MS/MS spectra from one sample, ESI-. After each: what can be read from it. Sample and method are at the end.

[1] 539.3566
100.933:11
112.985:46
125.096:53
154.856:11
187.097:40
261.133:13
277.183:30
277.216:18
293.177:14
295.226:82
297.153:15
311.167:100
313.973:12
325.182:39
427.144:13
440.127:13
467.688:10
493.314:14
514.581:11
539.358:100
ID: C30H51O8-; most likely C30H52O8 as [M-H]-. No structure assigned. Retention time: 111 s. Energy setting: 35.
Peak assignments: 539.358 precursor; 493.314 C28H45O7-; 325.182 C14H29O8-; 311.167 C13H27O8-; 297.153 C12H25O8-; 295.226 C18H31O3-; 293.177 C17H25O4-; 277.216 C18H29O2-; 261.133 C12H21O6-; 187.097 C9H15O4-; 125.096 C8H13O-

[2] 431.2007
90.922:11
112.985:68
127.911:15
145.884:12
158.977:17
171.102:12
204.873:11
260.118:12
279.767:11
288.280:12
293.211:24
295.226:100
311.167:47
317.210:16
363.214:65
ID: Probably not a sample metabolite as such: magnesium adduct ion, MgC15H36N2O8Cl-. The spectrum may be mixed. Retention time: 112 s. Energy setting: 35.

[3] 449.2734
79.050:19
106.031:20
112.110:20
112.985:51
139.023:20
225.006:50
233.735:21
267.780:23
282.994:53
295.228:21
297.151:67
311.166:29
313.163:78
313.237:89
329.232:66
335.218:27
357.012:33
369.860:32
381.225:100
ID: The ion is C22H41O9-. This scan alone may not settle the call. Much of the strong signal is not assigned to this ion. The spectrum may be mixed. Retention time: 112 s. Energy setting: 35.

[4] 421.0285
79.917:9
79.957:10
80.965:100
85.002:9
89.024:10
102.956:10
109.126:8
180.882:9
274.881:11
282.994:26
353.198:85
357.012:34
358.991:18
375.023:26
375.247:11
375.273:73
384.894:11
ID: Losses from the precursor: CH2O2 to 375.023, CH2O2 + H2O to 357.012. Formula: undetermined. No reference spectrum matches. Retention time: 112 s. Energy setting: 35.

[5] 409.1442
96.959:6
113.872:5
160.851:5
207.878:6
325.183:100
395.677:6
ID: Ranked ion formulas (unconfirmed): C24H25O4S-, score 0.10. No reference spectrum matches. Retention time: 114 s. Energy setting: 35.

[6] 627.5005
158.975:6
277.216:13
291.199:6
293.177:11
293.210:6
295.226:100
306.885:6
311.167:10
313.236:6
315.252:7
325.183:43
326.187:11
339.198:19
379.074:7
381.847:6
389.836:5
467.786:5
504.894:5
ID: Ranked ion formulas (unconfirmed): C40H67O5-, score 0.60. The first would be C40H68O5 as [M-H]-. Assuming C40H67O5-: fragment formulas: 339.198 C22H27O3-, 325.183 C21H25O3-, 315.252 C18H35O4-, 313.236 C18H33O4-, 311.167 C20H23O3-, 295.226 C18H31O3-, 293.210 C18H29O3-, 293.177 C17H25O4-, 277.216 C18H29O2-. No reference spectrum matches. Retention time: 116 s. Energy setting: 35.

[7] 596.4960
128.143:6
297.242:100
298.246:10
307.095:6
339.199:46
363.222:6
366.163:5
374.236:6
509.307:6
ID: Tentative composition C36H67O6-. What was isolated is the M+1 isotope of that ion. The spectrum may be mixed. Retention time: 120 s. Energy setting: 35.

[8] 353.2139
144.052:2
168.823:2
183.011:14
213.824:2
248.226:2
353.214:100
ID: Tentative composition C20H33O3S-. This scan alone may not settle the call. Retention time: 124 s. Energy setting: 35.
Structure candidates for C20H34O3S [M-H]-, most likely first: 4-dodecan-4-yl-2,5-dimethylbenzenesulfonic acid, CCCCCCCCC(CCC)c1cc(C)c(S(=O)(=O)O)cc1C 5%; 5-dodecan-5-yl-2,4-dimethylbenzenesulfonic acid, CCCCCCCC(CCCC)c1cc(S(=O)(=O)O)c(C)cc1C 4%; 4-tetradecylbenzenesulfonic acid, CCCCCCCCCCCCCCc1ccc(S(=O)(=O)O)cc1 3%; something else 88%
Peak assignments: 353.214 precursor; 183.011 C8H7O3S-

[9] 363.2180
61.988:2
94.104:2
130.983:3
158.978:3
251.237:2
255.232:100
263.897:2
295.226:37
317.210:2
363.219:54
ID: Tentative composition C18H35O5S-. This scan alone may not settle the call. Retention time: 125 s. Energy setting: 35.
Structure candidates for C18H36O5S [M-H]-, most likely first: 2-hexadecanoyloxyethanesulfonic acid, CCCCCCCCCCCCCCCC(=O)OCCS(=O)(=O)O 22%; C=C(OCC(CCCCCCCCCC)OS(=O)(=O)O)C(C)(C)C 5%; 1-hydroxyethylsulfonyl hexadecanoate, CCCCCCCCCCCCCCCC(=O)OS(=O)(=O)C(C)O 4%; something else 69%
Peak assignments: 363.219 precursor; 295.226 C18H31O3-; 255.232 C16H31O2-

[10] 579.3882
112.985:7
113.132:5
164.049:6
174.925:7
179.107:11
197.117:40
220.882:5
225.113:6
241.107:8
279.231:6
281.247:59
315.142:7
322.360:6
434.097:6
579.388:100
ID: Tentative composition C33H55O8-. Retention time: 129 s. Energy setting: 35.
Peak assignments: 579.388 precursor; 315.142 C15H23O7-; 281.247 C18H33O2-; 279.231 C18H31O2-; 241.107 C12H17O5-; 225.113 C12H17O4-; 197.117 C11H17O3-; 179.107 C11H15O2-; 113.132 C8H17-

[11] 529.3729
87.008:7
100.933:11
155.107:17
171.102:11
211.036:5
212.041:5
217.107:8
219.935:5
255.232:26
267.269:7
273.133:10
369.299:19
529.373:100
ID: The ion is C29H53O8-. This scan alone may not settle the call. Retention time: 129 s. Energy setting: 35.
Peak assignments: 529.373 precursor; 369.299 C22H41O4-; 273.133 C13H21O6-; 267.269 C18H35O-; 255.232 C16H31O2-; 217.107 C10H17O5-; 171.102 C9H15O3-; 155.107 C9H15O2-; 87.008 C3H3O3-

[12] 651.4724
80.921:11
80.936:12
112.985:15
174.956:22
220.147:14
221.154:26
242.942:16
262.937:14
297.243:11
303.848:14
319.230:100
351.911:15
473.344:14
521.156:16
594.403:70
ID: Formula: undetermined. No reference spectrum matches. The spectrum may be mixed. Retention time: 130 s. Energy setting: 35.

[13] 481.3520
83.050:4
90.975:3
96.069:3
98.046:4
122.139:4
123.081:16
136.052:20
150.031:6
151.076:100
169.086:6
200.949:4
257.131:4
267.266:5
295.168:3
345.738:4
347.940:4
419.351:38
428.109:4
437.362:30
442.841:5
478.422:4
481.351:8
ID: C28H49O6-; most likely C28H50O6 as [M-H]-. No structure assigned. Retention time: 132 s. Energy setting: 35.
Peak assignments: 481.351 precursor; 437.362 C27H49O4-; 419.351 C27H47O3-; 267.266 C18H35O-; 169.086 C9H13O3-; 151.076 C9H11O2-; 123.081 C8H11O-; 83.050 C5H7O-

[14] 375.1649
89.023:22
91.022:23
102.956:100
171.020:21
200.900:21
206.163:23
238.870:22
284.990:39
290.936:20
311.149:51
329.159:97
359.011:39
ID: Tentative composition C17H27O9-. This scan alone may not settle the call. Much of the strong signal is not assigned to this ion. The spectrum may be mixed. Retention time: 133 s. Energy setting: 35.

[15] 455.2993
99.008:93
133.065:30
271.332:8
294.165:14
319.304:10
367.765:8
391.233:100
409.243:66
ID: Formula: undetermined. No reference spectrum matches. Retention time: 139 s. Energy setting: 35.

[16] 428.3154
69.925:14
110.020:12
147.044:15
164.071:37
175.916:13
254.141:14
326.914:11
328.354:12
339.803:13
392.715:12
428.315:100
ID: Tentative composition C27H42NO3-. Retention time: 139 s. Energy setting: 35.

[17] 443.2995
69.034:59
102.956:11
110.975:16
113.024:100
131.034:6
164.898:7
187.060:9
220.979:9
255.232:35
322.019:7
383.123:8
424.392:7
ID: Tentative composition C24H43O7-. Retention time: 140 s. Energy setting: 35.
Peak assignments: 255.232 C16H31O2-; 187.060 C8H11O5-; 131.034 C5H7O4-; 113.024 C5H5O3-; 69.034 C4H5O-

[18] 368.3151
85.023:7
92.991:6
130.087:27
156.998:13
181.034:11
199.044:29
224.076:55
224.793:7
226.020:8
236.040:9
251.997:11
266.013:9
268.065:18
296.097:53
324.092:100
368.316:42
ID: The ion is C22H42NO3-. This scan alone may not settle the call. Much of the strong signal is not assigned to this ion. The spectrum may be mixed. Retention time: 140 s. Energy setting: 35.

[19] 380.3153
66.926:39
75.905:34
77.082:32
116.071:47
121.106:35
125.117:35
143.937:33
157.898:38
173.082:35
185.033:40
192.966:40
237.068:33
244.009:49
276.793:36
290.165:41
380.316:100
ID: The ion is C23H42NO3-. This scan alone may not settle the call. Much of the strong signal is not assigned to this ion. The spectrum may be mixed. Retention time: 140 s. Energy setting: 35.

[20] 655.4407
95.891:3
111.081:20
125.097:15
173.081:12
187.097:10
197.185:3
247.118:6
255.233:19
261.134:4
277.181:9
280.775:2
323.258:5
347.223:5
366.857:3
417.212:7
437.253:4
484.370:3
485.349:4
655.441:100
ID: Tentative composition C36H63O10-. Retention time: 142 s. Energy setting: 35.
Peak assignments: 655.441 precursor; 485.349 C27H49O7-; 437.253 C24H37O7-; 417.212 C20H33O9-; 347.223 C21H31O4-; 323.258 C20H35O3-; 277.181 C17H25O3-; 261.134 C12H21O6-; 255.233 C16H31O2-; 247.118 C11H19O6-; 187.097 C9H15O4-; 173.081 C8H13O4-; 125.097 C8H13O-; 111.081 C7H11O-

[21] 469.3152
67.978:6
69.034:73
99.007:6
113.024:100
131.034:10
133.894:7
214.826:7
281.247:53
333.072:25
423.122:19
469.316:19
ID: Tentative composition C26H45O7-. Retention time: 142 s. Energy setting: 35.
Peak assignments: 469.316 precursor; 281.247 C18H33O2-; 131.034 C5H7O4-; 113.024 C5H5O3-; 99.007 C4H3O3-; 69.034 C4H5O-

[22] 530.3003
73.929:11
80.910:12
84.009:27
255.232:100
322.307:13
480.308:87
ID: Likely the lipid LPC 16:0 (C24H50NO7P, [M+Cl]-). Retention time: 143 s. Energy setting: 35.
Peak assignments: 322.307 C21H40NO-; 255.232 C16H31O2-; 84.009 C3H2NO2-

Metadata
Source: Homo sapiens
Instrument: Obitrap ID-X Tribrid
Study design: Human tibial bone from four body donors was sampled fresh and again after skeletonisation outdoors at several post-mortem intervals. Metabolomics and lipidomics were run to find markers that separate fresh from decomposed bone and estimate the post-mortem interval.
Clinical group: deceased body donor
Method: HILIC, negative ESI, metabolomics
Decomposition stage: Fresh
Time: 2-10 days (fresh, pre-placement)
Material: tibial bone
Project: The “ForensOMICS” approach to forensic post-mortem interval estimation: combining metabolomics, lipidomics and proteomics for the analysis human skeletal remains
